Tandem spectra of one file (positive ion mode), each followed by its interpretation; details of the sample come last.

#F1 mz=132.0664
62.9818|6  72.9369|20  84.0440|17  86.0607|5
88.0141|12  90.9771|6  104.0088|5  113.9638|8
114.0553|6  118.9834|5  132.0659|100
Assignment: Ion formula C5H10NO3+; adduct and structure open. Elutes at 1676 s.

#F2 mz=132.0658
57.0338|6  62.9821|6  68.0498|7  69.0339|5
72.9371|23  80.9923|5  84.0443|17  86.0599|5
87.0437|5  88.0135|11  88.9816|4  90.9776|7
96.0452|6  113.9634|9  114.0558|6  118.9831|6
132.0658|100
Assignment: Ion formula C5H10NO3+; adduct and structure open. This scan alone may not settle the call. Elutes at 1677 s.

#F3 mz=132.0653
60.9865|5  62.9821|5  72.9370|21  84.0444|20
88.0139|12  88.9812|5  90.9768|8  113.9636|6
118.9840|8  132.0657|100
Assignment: Tentative composition C5H10NO3+. This scan alone may not settle the call. Elutes at 1679 s.

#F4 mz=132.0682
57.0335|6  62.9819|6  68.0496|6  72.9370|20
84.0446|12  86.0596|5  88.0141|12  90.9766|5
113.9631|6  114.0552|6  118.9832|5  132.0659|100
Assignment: Likely formula C5H9NO3 ([M+H]+, ion C5H10NO3+). Elutes at 1681 s.

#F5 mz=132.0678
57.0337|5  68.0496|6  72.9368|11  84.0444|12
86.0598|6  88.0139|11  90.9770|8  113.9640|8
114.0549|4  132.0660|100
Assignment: Likely formula C5H9NO3 ([M+H]+, ion C5H10NO3+). Elutes at 1682 s.

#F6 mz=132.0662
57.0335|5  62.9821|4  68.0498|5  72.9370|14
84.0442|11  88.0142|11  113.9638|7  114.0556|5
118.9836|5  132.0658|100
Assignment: Ion formula C5H10NO3+; adduct and structure open. Elutes at 1683 s.

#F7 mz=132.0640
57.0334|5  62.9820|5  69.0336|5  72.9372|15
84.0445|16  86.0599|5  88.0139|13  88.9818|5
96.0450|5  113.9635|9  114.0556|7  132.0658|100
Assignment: Likely formula C5H9NO3 ([M+H]+, ion C5H10NO3+). Elutes at 1684 s.

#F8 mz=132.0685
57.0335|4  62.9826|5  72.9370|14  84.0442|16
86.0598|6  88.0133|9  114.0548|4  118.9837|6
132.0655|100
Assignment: Likely formula C5H9NO3 ([M+H]+, ion C5H10NO3+). Elutes at 1686 s.

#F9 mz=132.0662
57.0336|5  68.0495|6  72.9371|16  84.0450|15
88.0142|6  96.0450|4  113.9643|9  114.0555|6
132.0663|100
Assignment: Ion formula C5H10NO3+; adduct and structure open. Confidence 0.98. Elutes at 1687 s.
Peak assignments: 57.0336 C3H5O+; 68.0495 C4H6N+; 84.0450 C4H6NO+; 96.0450 C5H6NO+; 114.0555 C5H8NO2+; 132.0663 C5H10NO3+ precursor
Candidates for C5H9NO3 [M+H]+, with the chance of each: 2-(hydroxymethyl)-3,4-dihydro-2H-pyrrole-3,4-diol, OCC1N=CC(O)C1O, p=0.09; 2,3,4,5-tetrahydropyridine-3,4,5-triol, OC1C=NCC(O)C1O, p=0.05; [4-(hydroxymethyl)-5H-1,3-oxazol-4-yl]methanol, OCC1(CO)COC=N1, p=0.04; not listed, p=0.82

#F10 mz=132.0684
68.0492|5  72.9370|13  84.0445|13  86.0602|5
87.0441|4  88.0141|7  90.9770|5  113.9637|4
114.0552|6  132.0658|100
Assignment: Likely formula C5H9NO3 ([M+H]+, ion C5H10NO3+). Confidence 0.84. Elutes at 1688 s.
Peak assignments: 68.0492 C4H6N+; 84.0445 C4H6NO+; 86.0602 C4H8NO+; 87.0441 C4H7O2+; 114.0552 C5H8NO2+; 132.0658 C5H10NO3+ precursor

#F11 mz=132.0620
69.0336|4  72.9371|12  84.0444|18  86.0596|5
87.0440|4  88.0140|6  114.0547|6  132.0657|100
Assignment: No annotation. Elutes at 1690 s.

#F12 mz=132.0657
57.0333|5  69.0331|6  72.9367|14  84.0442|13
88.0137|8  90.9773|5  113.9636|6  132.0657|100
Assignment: Ion formula C5H10NO3+; adduct and structure open. Elutes at 1692 s.

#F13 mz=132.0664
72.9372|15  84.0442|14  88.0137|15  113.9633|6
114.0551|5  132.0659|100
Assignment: Ion formula C5H10NO3+; adduct and structure open. This scan alone may not settle the call. Elutes at 1694 s.

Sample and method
Organisms in the study include: Alphaproteobacteria, Gammaproteobacteria, Epsilonproteobacteria, Rubrobacteridae
Mass spectrometer: maXis
Preparation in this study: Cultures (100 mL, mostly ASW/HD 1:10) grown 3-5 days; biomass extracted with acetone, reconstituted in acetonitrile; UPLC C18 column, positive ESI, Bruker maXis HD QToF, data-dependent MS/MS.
Sample metadata: extract: acetone extract of biomass; method: C18 reversed phase, positive ESI, maXis QToF; material: bacterial cells
Study: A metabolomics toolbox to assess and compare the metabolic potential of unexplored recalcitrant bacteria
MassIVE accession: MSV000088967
